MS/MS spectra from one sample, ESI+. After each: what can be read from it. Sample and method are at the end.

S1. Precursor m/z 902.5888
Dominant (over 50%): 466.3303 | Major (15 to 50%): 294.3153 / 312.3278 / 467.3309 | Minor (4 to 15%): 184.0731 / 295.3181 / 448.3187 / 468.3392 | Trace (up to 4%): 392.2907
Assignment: Tentative composition C49H86NNaO10P+. This ion alone may not settle the call. Eluted at 531 s.

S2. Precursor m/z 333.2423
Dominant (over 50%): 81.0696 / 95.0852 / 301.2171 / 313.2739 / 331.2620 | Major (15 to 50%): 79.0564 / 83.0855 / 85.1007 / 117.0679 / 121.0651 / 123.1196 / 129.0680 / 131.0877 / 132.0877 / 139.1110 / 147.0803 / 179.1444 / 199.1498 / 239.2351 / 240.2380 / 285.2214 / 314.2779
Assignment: By mass alone: 139.1110 C9H15O+, 95.0852 C7H11+, 85.1007 C6H13+, 83.0855 C6H11+, 81.0696 C6H9+. Eluted at 588 s.

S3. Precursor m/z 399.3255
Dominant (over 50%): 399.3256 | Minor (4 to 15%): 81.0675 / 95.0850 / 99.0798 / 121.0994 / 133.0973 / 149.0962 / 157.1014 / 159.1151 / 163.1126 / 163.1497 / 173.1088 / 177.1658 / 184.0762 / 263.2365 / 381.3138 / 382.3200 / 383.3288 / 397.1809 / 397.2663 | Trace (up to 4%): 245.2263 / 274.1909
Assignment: Losses from the precursor: H2O to 381.3138. By mass alone: 149.0962 C10H13O+, 133.0973 C5H13N2O2+, 95.0850 C7H11+. Eluted at 591 s.

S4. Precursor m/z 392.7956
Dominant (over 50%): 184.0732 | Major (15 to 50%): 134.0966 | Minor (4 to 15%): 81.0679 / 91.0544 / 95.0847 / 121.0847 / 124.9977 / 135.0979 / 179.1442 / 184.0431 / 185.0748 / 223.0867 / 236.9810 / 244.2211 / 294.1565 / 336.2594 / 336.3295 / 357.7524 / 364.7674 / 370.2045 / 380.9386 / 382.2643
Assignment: By mass alone: 134.0966 C9H12N+, 91.0544 C7H7+. Eluted at 766 s.

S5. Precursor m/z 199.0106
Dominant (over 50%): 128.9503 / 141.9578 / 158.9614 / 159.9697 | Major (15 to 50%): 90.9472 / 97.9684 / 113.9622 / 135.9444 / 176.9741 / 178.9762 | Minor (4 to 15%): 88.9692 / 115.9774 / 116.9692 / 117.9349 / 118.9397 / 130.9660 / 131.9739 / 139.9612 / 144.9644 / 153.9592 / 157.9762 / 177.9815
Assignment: Reads as inorganic or metal-containing ion. Eluted at 900 s.

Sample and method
Species: Homo sapiens
Mass spectrometer: maXis 4G
Preparation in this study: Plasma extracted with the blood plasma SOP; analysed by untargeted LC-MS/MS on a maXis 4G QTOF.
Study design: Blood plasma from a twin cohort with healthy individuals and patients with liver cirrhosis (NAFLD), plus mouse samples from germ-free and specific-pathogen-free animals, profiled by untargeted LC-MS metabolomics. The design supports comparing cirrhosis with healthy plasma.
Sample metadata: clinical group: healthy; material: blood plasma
Title: Nobel twin study blood plasma
Keywords: blood, serum, twins, NAFLD, Cirrhosis
